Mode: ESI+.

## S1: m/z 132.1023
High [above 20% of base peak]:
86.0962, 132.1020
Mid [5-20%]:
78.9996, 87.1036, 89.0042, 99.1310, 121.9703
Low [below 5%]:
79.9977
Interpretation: Tentatively Leucine, CC(C)CC(N)C(=O)O or a related isomer (C6H13NO2, [M+H]+). Class: Carboxylic acids and derivatives. tR 11.9 min.
Candidates for C6H13NO2 [M+H]+, with the chance of each: Leucine, CC(C)CC(N)C(=O)O (0.52) | Isoleucine, CCC(C)C(N)C(=O)O (0.06) | not listed (0.42)
Annotated peaks: 86.0962 C5H12N+ (loss of CH2O2) | 132.1020 C6H14NO2+ (precursor)

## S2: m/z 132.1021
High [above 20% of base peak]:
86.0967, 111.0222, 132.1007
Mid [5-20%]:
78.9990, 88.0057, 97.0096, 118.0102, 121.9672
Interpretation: Tentatively Leucine, CC(C)CC(N)C(=O)O or a related isomer (C6H13NO2, [M+H]+). Class: Carboxylic acids and derivatives. This scan alone may not settle the call. tR 11.9 min.
Candidates for C6H13NO2 [M+H]+, with the chance of each: Leucine, CC(C)CC(N)C(=O)O (0.55) | Isoleucine, CCC(C)C(N)C(=O)O (0.10) | not listed (0.35)
Annotated peaks: 86.0967 C5H12N+ (loss of CH2O2) | 132.1007 C6H14NO2+ (precursor)

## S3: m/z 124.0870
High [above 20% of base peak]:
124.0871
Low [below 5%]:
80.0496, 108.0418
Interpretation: C6H10N3+; most likely C6H9N3 as [M+H]+. No structure assigned. This scan alone may not settle the call. tR 11.9 min.
Candidates for C6H9N3 [M+H]+, with the chance of each: 2,5-dimethylpyrimidin-4-amine, Cc1ncc(C)c(N)n1 (0.44) | 3,3'-Iminobispropanenitrile, N#CCCNCCC#N (0.08) | not listed (0.48)
Annotated peaks: 80.0496 C5H6N+ (loss of CH4N2) | 124.0871 C6H10N3+ (precursor)

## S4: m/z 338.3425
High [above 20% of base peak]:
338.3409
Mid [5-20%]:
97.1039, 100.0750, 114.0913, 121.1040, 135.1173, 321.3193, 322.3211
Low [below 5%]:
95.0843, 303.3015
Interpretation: Ion formula C22H44NO+; adduct and structure open. tR 11.9 min.

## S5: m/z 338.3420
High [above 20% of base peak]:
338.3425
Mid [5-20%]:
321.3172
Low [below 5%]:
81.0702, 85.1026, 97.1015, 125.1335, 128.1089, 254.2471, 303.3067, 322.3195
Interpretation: Tentative composition C22H44NO+. This scan alone may not settle the call. tR 11.9 min.

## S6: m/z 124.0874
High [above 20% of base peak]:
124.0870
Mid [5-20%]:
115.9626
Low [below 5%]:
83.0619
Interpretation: Ion formula C6H10N3+; adduct and structure open. This scan alone may not settle the call. tR 11.9 min.

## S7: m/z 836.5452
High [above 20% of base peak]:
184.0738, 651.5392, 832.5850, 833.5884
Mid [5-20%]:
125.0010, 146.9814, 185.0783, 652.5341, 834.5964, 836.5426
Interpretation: C46H79NO10P+; most likely C46H78NO10P as [M+H]+. No structure assigned. tR 12.0 min.

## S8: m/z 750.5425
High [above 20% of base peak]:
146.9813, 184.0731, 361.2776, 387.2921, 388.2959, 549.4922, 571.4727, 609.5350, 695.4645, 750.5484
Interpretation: Tentative formulas, best first: C41H78NNaO7P+ (87% of fragment height). tR 12.0 min.

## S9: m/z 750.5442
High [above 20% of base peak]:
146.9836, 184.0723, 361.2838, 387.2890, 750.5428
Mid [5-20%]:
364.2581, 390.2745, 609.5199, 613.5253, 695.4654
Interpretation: Tentative composition C43H77NO7P+. tR 12.0 min.

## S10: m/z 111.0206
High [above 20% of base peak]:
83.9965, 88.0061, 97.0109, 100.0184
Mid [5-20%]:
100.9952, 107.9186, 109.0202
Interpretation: Tentative composition C2H8O3P+. This scan alone may not settle the call. Some main peaks are unassigned, so the spectrum may be mixed. tR 12.1 min.

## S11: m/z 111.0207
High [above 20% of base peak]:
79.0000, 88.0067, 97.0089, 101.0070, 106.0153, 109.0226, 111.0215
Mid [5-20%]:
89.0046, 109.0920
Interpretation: Tentative composition C2H8O3P+. This scan alone may not settle the call. Some main peaks are unassigned, so the spectrum may be mixed. tR 12.1 min.

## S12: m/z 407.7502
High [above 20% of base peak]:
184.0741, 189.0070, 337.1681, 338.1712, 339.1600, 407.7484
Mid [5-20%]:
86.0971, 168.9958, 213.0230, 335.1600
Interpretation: Low-mass fragments fit 86.0971 C5H12N+. tR 12.1 min.

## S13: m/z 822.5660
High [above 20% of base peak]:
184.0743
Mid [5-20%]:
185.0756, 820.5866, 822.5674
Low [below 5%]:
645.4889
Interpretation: Tentative composition C46H81NO9P+. This ion alone may not settle the call. tR 12.2 min.
Annotated peaks: 184.0743 C5H15NO4P+ | 645.4889 C43H65O4+ | 822.5674 C46H81NO9P+ (precursor)

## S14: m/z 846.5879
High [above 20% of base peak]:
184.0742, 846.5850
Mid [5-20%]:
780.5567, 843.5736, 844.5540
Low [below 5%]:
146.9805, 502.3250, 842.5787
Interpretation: C45H85NO11P+; most likely C45H84NO11P as [M+H]+. No structure assigned. tR 12.2 min.
Annotated peaks: 184.0742 C5H15NO4P+ | 780.5567 C44H79NO8P+ (loss of CH6O3) | 846.5850 C45H85NO11P+ (precursor)

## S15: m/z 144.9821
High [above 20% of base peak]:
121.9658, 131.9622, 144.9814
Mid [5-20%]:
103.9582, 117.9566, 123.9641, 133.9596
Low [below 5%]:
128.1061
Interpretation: Reads as inorganic or metal-containing ion. tR 12.2 min.

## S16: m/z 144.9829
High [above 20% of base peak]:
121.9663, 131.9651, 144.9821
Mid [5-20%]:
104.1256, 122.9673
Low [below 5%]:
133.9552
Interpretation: Reads as inorganic or metal-containing ion. This scan alone may not settle the call. tR 12.3 min.

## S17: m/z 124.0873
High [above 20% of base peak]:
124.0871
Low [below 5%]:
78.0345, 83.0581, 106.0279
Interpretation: Ion formula C6H10N3+; adduct and structure open. tR 12.5 min.

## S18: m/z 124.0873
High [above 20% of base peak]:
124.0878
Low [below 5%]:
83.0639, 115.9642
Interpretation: Tentative composition C6H10N3+. This scan alone may not settle the call. tR 12.5 min.

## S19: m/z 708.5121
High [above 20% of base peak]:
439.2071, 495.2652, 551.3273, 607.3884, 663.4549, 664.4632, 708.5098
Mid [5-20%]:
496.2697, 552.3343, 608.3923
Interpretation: Neutral losses: C2H7N to 663.4549. tR 12.5 min.

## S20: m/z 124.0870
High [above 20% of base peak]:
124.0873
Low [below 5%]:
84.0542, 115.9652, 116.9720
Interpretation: C6H10N3+; most likely C6H9N3 as [M+H]+. No structure assigned. tR 12.5 min.

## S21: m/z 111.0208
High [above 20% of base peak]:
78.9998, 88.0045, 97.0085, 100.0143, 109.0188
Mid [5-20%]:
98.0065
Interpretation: Ion formula C2H8O3P+; adduct and structure open. This scan alone may not settle the call. Some main peaks are unassigned, so the spectrum may be mixed. tR 12.5 min.

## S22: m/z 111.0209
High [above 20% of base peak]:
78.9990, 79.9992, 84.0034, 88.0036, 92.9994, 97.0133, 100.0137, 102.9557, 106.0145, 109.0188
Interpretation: Ion formula C2H8O3P+; adduct and structure open. This scan alone may not settle the call. Some main peaks are unassigned, so the spectrum may be mixed. tR 12.6 min.

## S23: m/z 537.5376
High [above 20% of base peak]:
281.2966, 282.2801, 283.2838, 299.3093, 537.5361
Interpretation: Tentative formulas, best first: C34H69N2O2+ (43% of fragment height). tR 12.6 min.

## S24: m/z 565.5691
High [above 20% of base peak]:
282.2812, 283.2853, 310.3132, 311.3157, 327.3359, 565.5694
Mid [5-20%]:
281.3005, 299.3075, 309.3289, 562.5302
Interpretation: Tentative composition C36H73N2O2+. This spectrum alone may not be enough to confirm it. tR 12.7 min.

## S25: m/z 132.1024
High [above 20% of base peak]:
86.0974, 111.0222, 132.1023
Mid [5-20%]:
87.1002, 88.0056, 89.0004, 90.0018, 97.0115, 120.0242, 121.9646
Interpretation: Tentatively Leucine, CC(C)CC(N)C(=O)O or a related isomer (C6H13NO2, [M+H]+). Class: Carboxylic acids and derivatives. This scan alone may not settle the call. tR 12.7 min.
Candidates for C6H13NO2 [M+H]+, with the chance of each: Leucine, CC(C)CC(N)C(=O)O (0.57) | Isoleucine, CCC(C)C(N)C(=O)O (0.08) | not listed (0.35)
Annotated peaks: 86.0974 C5H12N+ (loss of CH2O2) | 132.1023 C6H14NO2+ (precursor)

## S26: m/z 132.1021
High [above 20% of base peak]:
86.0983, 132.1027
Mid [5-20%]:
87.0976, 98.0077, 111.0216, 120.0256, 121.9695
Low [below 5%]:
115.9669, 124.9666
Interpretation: Ion formula C6H14NO2+; adduct and structure open. This scan alone may not settle the call. tR 12.7 min.

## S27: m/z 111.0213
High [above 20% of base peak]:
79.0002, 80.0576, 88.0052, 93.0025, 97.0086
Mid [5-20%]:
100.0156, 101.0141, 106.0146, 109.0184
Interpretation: Ion formula C2H8O3P+; adduct and structure open. This scan alone may not settle the call. Some main peaks are unassigned, so the spectrum may be mixed. tR 12.7 min.

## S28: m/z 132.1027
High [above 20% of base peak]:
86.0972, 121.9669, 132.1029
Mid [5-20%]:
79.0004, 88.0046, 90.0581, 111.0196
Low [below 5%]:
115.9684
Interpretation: Tentatively Leucine, CC(C)CC(N)C(=O)O or a related isomer (C6H13NO2, [M+H]+). Class: Carboxylic acids and derivatives. This scan alone may not settle the call. tR 12.8 min.
Candidates for C6H13NO2 [M+H]+, with the chance of each: Leucine, CC(C)CC(N)C(=O)O (0.54) | Isoleucine, CCC(C)C(N)C(=O)O (0.07) | not listed (0.39)
Annotated peaks: 86.0972 C5H12N+ (loss of CH2O2) | 132.1029 C6H14NO2+ (precursor)

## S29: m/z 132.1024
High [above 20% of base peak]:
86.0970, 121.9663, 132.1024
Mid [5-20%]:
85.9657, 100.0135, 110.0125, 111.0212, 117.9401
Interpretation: C6H14NO2+; most likely C6H13NO2 as [M+H]+. No structure assigned. This scan alone may not settle the call. tR 12.8 min.
Candidates for C6H13NO2 [M+H]+, with the chance of each: Leucine, CC(C)CC(N)C(=O)O (0.23) | Isoleucine, CCC(C)C(N)C(=O)O (0.05) | not listed (0.72)
Annotated peaks: 86.0970 C5H12N+ (loss of CH2O2) | 132.1024 C6H14NO2+ (precursor)

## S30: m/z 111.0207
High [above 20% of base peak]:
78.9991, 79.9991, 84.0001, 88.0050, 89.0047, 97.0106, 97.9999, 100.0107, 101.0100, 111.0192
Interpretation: Ion formula C2H8O3P+; adduct and structure open. This scan alone may not settle the call. Some main peaks are unassigned, so the spectrum may be mixed. tR 12.8 min.

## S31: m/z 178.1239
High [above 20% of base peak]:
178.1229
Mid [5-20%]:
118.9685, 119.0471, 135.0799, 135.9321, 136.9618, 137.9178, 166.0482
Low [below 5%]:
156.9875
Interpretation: Ion formula C11H16NO+; adduct and structure open. This scan alone may not settle the call. tR 12.8 min.

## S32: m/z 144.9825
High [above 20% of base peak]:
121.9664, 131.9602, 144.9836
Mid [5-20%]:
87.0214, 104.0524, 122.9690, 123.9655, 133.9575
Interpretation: Reads as inorganic or metal-containing ion. tR 12.8 min.

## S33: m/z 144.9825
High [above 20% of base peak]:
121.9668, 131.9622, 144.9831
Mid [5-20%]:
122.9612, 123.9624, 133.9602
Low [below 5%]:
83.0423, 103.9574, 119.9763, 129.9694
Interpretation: Reads as inorganic or metal-containing ion. tR 12.8 min.

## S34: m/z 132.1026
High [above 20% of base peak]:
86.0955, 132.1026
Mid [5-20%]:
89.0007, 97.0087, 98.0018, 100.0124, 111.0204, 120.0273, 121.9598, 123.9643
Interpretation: Tentative composition C6H14NO2+. This scan alone may not settle the call. tR 12.8 min.

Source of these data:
Species: Mus musculus
Mass spectrometer: Bruker impact HD (Q-TOF)
Study design: Maternal and fetal metabolites of pregnant mice at embryonic day 16.5 were profiled by LC-MS.
Time: embryonic day 16.5
Project: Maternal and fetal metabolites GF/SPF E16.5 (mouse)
